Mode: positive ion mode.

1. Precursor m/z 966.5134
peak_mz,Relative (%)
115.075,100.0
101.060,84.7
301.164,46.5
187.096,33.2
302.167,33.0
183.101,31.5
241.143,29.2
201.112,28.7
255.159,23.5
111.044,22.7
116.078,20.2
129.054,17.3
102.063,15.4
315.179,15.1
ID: By mass alone: 129.054 C6H9O3+, 115.075 C6H11O2+, 111.044 C6H7O2+, 101.060 C5H9O2+. No confident formula. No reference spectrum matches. RT = 12.1 min

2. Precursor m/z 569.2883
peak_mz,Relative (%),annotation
135.080,100.0,C9H11O+
285.148,19.5,C18H21O3+
325.179,19.5,C21H25O3+
173.096,11.7,C12H13O+
107.049,8.8,C7H7O+
133.065,7.9,C9H9O+
ID: Tentatively CC(C)(c1ccc(O)cc1)c1ccc(OCC(O)COc2ccc(C(C)(C)c3ccc(OCC4CO4)cc3)cc2)cc1 or a related isomer (C36H40O6, [M+H]+). Estimated probability 0.51. RT = 12.4 min.
Possible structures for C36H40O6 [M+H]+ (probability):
  CC1(C)c2ccc(cc2)OCC(O)COc2ccc(cc2)C(C)(C)c2ccc(cc2)OCC(O)COc2ccc1cc2: 30%
  CC(C)(c1ccc(O)cc1)c1ccc(OCC(O)COc2ccc(C(C)(C)c3ccc(OCC4CO4)cc3)cc2)cc1: 25%
  other: 45%

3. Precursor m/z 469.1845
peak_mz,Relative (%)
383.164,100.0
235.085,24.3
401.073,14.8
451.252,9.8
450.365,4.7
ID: Tentative composition C26H29O8+. A better scan would help confirm this. RT = 14.2 min

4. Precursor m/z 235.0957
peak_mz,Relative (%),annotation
149.023,100.0,C8H5O3+ (C5H10O lost)
235.096,26.5,C13H15O4+ precursor
165.090,18.3,C10H13O2+ (C3H2O2 lost)
151.075,15.9,C9H11O2+ (C4H4O2 lost)
179.106,12.6,C11H15O2+ (C2O2 lost)
137.059,8.9,C8H9O2+ (C5H6O2 lost)
123.044,7.1,C7H7O2+ (C6H8O2 lost)
193.122,6.4,
161.095,6.0,C11H13O+ (C2H2O3 lost)
207.174,5.6,
97.101,5.3,
217.158,5.1,
ID: C13H15O4+; most likely C13H14O4 as [M+H]+. No structure assigned. Estimated probability 0.72. RT = 13.5 min

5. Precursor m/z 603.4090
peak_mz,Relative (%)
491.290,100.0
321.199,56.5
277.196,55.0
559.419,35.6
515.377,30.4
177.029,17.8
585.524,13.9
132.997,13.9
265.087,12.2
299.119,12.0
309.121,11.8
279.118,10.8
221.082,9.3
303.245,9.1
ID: Tentative composition C32H59O10+. A better scan would help confirm this. RT = 13.5 min

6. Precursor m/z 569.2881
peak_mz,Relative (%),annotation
135.080,100.0,C9H11O+
285.147,23.5,C18H21O3+
325.179,23.1,C21H25O3+
173.096,11.5,C12H13O+
133.064,9.6,C9H9O+
107.049,7.7,C7H7O+
ID: Tentatively CC(C)(c1ccc(O)cc1)c1ccc(OCC(O)COc2ccc(C(C)(C)c3ccc(OCC4CO4)cc3)cc2)cc1 or a related isomer (C36H40O6, [M+H]+). Estimated probability 0.51. RT = 13.4 min.
Possible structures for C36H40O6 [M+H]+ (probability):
  CC1(C)c2ccc(cc2)OCC(O)COc2ccc(cc2)C(C)(C)c2ccc(cc2)OCC(O)COc2ccc1cc2: 30%
  CC(C)(c1ccc(O)cc1)c1ccc(OCC(O)COc2ccc(C(C)(C)c3ccc(OCC4CO4)cc3)cc2)cc1: 25%
  other: 45%

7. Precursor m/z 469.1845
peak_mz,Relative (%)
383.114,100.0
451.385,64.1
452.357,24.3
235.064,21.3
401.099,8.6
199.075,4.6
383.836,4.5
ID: Tentative composition C26H29O8+. A better scan would help confirm this. RT = 13.1 min

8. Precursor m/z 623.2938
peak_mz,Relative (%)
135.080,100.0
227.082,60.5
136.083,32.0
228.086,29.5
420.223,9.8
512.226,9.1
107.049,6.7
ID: By mass alone: 135.080 C9H11O+, 107.049 C7H7O+. No confident formula. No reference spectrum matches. RT = 13.9 min

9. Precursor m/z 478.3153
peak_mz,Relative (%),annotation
209.116,100.0,C12H17O3+
251.163,31.1,C15H23O3+
135.080,17.6,C9H11O+
102.127,5.3,
ID: Tentatively CC(C)OCC(O)COc1ccc(C(C)(C)c2ccc(OCC(O)COC(C)C)cc2)cc1 (C27H40O6, [M+NH4]+). Estimated probability 0.60. RT = 11.9 min.
Possible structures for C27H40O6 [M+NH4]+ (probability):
  CC(C)OCC(O)COc1ccc(C(C)(C)c2ccc(OCC(O)COC(C)C)cc2)cc1: 60%
  other: 40%

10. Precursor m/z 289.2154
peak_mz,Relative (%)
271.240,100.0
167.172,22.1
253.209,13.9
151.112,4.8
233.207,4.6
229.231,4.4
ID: Composition C19H29O2+; not identified further. A better scan would help confirm this. Some main peaks are unassigned, so the spectrum may be mixed. RT = 14.0 min

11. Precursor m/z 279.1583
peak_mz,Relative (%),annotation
149.023,100.0,C8H5O3+ (C8H18O lost)
261.220,10.1,
175.147,8.0,C13H19+ (C3H4O4 lost)
109.101,5.9,C8H13+ (C8H10O4 lost)
121.101,5.2,C9H13+ (C7H10O4 lost)
243.210,5.1,
123.116,4.8,C9H15+ (C7H8O4 lost)
95.085,4.8,C7H11+ (C9H12O4 lost)
ID: C16H23O4+; most likely C16H22O4 as [M+H]+. No structure assigned. Estimated probability 0.94. RT = 13.2 min.
Possible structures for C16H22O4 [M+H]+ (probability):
  Dibutyl phthalate, CCCCOC(=O)c1ccccc1C(=O)OCCCC: 30%
  Diisobutyl phthalate, CC(C)COC(=O)c1ccccc1C(=O)OCC(C)C: 7%
  MEHP, CCCCC(CC)COC(=O)c1ccccc1C(=O)O: 5%
  other: 58%

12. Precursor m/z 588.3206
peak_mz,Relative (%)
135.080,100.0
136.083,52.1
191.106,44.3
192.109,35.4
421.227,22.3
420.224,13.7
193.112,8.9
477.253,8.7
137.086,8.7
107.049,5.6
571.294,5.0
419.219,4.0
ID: By mass alone: 135.080 C9H11O+, 107.049 C7H7O+. No confident formula. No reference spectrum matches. RT = 13.6 min

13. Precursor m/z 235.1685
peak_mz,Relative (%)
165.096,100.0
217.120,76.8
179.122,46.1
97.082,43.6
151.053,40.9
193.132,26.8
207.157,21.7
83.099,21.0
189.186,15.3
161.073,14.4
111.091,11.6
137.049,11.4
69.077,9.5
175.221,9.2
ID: Composition C15H23O2+; not identified further. A better scan would help confirm this. Some main peaks are unassigned, so the spectrum may be mixed. RT = 12.2 min

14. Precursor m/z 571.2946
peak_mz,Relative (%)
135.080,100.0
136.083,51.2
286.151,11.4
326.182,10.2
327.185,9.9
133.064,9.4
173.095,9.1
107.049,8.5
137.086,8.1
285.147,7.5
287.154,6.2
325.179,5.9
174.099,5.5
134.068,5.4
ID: By mass alone: 135.080 C9H11O+, 107.049 C7H7O+. No confident formula. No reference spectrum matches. RT = 12.9 min

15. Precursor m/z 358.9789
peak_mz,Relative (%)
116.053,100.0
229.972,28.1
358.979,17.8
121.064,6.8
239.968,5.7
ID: Reads as aluminium adduct ion (AlC15H8O7S+). Estimated probability 0.62. RT = 14.1 min

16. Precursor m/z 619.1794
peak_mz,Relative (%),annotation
193.049,100.0,C10H9O4+
149.023,89.9,C8H5O3+
533.107,23.9,C28H21O11+ (C5H10O lost)
385.091,21.7,C20H17O8+
359.075,21.1,C18H15O8+
217.085,20.9,C13H13O3+
619.180,18.4,C33H31O12+ precursor
341.064,17.4,C18H13O7+
199.075,14.3,C13H11O2+
261.111,10.2,C15H17O4+
453.153,4.1,C25H25O8+ (C8H6O4 lost)
ID: Tentative composition C33H31O12+. This ion alone may not settle the call. Estimated probability 0.89. RT = 12.4 min

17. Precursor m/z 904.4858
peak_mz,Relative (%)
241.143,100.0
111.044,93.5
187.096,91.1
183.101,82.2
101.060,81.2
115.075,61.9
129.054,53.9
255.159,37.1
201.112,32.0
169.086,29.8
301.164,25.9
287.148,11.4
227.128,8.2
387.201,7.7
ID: By mass alone: 129.054 C6H9O3+, 115.075 C6H11O2+, 111.044 C6H7O2+, 101.060 C5H9O2+. No confident formula. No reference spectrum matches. RT = 13.9 min

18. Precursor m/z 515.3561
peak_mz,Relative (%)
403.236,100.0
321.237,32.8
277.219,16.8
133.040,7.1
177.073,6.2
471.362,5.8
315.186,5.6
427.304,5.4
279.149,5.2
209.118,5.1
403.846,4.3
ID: Composition C28H51O8+; not identified further. A better scan would help confirm this. RT = 14.1 min

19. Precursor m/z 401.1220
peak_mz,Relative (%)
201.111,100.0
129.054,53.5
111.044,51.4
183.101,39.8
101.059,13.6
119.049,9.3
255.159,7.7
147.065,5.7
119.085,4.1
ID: Candidate ion formulas, none certain: C21H21O8+, score 0.88. Top candidate: [M+H]+ of C21H20O8. Under C21H21O8+: main product ions: 183.101 C10H15O3+, 147.065 C6H11O4+, 129.054 C6H9O3+, 119.085 C9H11+, 119.049 C8H7O+, 111.044 C6H7O2+, 101.059 C5H9O2+. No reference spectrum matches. RT = 13.3 min

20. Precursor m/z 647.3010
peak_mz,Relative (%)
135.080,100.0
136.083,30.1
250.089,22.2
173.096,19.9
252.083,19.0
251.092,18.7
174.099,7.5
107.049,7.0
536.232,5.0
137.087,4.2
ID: By mass alone: 135.080 C9H11O+, 107.049 C7H7O+. No confident formula. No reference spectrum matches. RT = 13.0 min

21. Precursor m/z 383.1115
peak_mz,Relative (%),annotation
149.023,100.0,C8H5O3+
297.039,96.5,C16H9O6+ (C5H10O lost)
235.096,78.8,C13H15O4+ (C8H4O3 lost)
383.111,17.3,C21H19O7+ precursor
217.085,10.8,C13H13O3+ (C8H6O4 lost)
269.044,8.4,C15H9O5+ (C6H10O2 lost)
ID: Tentative composition C21H19O7+. Estimated probability 0.64. RT = 13.3 min

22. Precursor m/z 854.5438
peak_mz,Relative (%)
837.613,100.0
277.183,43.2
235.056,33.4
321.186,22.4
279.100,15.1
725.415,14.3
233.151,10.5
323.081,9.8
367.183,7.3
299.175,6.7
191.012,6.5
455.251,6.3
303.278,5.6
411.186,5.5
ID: Composition C42H80NO16+; not identified further. A better scan would help confirm this. RT = 14.0 min

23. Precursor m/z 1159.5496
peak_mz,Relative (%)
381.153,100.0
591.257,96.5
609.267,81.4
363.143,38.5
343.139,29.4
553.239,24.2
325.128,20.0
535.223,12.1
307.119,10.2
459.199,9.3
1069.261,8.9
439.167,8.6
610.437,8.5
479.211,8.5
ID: Tentative composition C72H80NaO12+. This ion alone may not settle the call. RT = 12.8 min

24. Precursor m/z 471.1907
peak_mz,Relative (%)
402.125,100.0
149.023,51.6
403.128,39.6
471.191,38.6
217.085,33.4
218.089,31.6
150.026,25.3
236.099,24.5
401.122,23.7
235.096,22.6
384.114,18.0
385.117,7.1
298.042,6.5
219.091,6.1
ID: Candidate ion formulas, none certain: C25H28FN2O6+, score 0.21. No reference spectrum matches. RT = 13.4 min

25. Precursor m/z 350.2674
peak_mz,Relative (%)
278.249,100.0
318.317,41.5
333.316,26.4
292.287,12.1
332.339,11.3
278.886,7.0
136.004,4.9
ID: Tentative composition C21H36NO3+. RT = 12.2 min

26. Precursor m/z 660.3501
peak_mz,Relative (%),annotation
135.080,100.0,C9H11O+
227.200,40.0,C14H27O2+
191.106,30.3,C12H15O2+
209.117,18.7,C12H17O3+
101.059,18.0,C5H9O2+
103.039,16.0,C4H7O3+
111.044,15.4,C6H7O2+
173.096,15.2,C12H13O+
133.086,14.6,
107.049,10.6,C7H7O+
129.055,8.1,C6H9O3+
187.096,6.5,C9H15O4+
613.350,6.1,
169.086,5.9,C9H13O3+
ID: Tentative composition C39H50NO8+. Estimated probability 0.77. RT = 12.3 min

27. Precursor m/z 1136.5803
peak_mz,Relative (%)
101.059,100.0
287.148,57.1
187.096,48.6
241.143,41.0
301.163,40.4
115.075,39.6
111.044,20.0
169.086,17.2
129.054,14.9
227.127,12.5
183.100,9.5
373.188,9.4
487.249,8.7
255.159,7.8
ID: By mass alone: 129.054 C6H9O3+, 115.075 C6H11O2+, 111.044 C6H7O2+, 101.059 C5H9O2+. No confident formula. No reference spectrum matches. RT = 12.4 min

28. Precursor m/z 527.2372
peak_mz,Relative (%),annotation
233.150,100.0,C10H21N2O4+
144.101,17.1,C7H14NO2+
102.091,14.7,C5H12NO+
265.177,9.5,
306.108,7.5,
379.243,7.3,
286.217,7.0,C19H28NO+
516.895,6.9,
167.022,6.8,
235.289,6.3,
278.771,6.1,
160.974,5.7,
176.786,5.5,
145.020,5.3,
ID: Tentative composition C28H35N2O8+. This ion alone may not settle the call. Estimated probability 0.76. RT = 11.9 min

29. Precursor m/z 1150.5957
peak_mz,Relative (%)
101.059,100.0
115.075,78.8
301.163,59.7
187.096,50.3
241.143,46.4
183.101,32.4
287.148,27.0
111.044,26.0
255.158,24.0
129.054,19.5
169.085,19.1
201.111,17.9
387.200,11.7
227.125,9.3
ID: By mass alone: 115.075 C6H11O2+, 111.044 C6H7O2+, 101.059 C5H9O2+. No confident formula. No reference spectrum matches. RT = 13.3 min

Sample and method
Species: Homo sapiens
Mass spectrometer: LTQ Orbitrap Velos
Method: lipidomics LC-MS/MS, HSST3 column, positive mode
Material: primary lung fibroblasts
Time: 0 h
Treatment: icMERS-CoV infection
Data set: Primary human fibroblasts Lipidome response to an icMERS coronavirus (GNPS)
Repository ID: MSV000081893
